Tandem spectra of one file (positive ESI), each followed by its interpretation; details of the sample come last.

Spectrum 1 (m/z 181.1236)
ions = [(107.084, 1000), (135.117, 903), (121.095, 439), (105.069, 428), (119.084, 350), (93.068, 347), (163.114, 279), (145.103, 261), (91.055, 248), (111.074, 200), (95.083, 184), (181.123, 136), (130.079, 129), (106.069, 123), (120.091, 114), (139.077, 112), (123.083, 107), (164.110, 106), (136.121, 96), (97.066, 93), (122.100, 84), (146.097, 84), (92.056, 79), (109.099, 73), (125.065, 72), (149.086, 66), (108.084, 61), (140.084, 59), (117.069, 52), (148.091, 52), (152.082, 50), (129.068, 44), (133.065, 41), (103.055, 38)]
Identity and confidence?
Likely Dihydroactinidiolide, CC1(C)CCCC2(C)OC(=O)C=C12 (C11H16O2, [M+H]+). Estimated probability 0.70. Observed at 3.6 min.
Chance of each structure for C11H16O2 [M+H]+: Dihydroactinidiolide, CC1(C)CCCC2(C)OC(=O)C=C12 0.70; 3,6,6-trimethyl-4,5,7,7a-tetrahydro-1-benzofuran-2-one, CC1=C2CCC(C)(C)CC2OC1=O 0.06; 3,4-dimethyl-1-oxaspiro[4.5]dec-3-en-2-one, CC1=C(C)C2(CCCCC2)OC1=O 0.05; not listed 0.19
Peak assignments: m/z 91.055 C7H7+ loss of C4H10O2; m/z 93.068 C7H9+ loss of C4H8O2; m/z 97.066 C6H9O+ loss of C5H8O; m/z 105.069 C8H9+ loss of C3H8O2; m/z 107.084 C8H11+ loss of C3H6O2; m/z 117.069 C9H9+ loss of C2H8O2; m/z 119.084 C9H11+ loss of C2H6O2; m/z 129.068 C10H9+ loss of CH8O2; m/z 133.065 C9H9O+ loss of C2H8O; m/z 135.117 C10H15+ loss of CH2O2; m/z 181.123 precursor

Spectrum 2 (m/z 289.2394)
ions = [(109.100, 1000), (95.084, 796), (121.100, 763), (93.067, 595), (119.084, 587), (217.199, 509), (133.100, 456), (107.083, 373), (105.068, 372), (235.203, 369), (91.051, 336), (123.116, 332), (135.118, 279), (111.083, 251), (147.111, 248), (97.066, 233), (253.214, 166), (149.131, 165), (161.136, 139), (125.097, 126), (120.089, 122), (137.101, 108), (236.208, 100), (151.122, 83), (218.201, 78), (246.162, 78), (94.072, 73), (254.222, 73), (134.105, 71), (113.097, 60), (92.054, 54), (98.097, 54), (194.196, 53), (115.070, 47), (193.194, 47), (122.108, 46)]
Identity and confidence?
Ion formula probably C16H33O4+. Estimated probability 0.56. Observed at 3.7 min.
Peak assignments: m/z 95.084 C7H11+ loss of C9H22O4; m/z 97.066 C6H9O+ loss of C10H24O3; m/z 105.068 C8H9+ loss of C8H24O4; m/z 109.100 C8H13+ loss of C8H20O4; m/z 113.097 C7H13O+ loss of C9H20O3; m/z 119.084 C9H11+ loss of C7H22O4; m/z 121.100 C9H13+ loss of C7H20O4; m/z 123.116 C9H15+ loss of C7H18O4; m/z 125.097 C8H13O+ loss of C8H20O3; m/z 133.100 C10H13+ loss of C6H20O4; m/z 135.118 C10H15+ loss of C6H18O4; m/z 149.131 C11H17+ loss of C5H16O4; m/z 193.194 C14H25+ loss of C2H8O4; m/z 235.203 C16H27O+ loss of 3 H2O; m/z 253.214 C16H29O2+ loss of 2 H2O

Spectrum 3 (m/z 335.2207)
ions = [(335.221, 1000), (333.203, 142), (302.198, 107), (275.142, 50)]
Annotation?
Ion formula probably C20H31O4+. Observed at 4.3 min.

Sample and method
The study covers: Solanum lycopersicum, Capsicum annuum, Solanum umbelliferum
MS platform: micrOTOF-Q II
Sample: extract: ethyl acetate:methanol:water 2:2:1; material: fruit; fruit state: dry
Study: 3D Nightshades MTQ
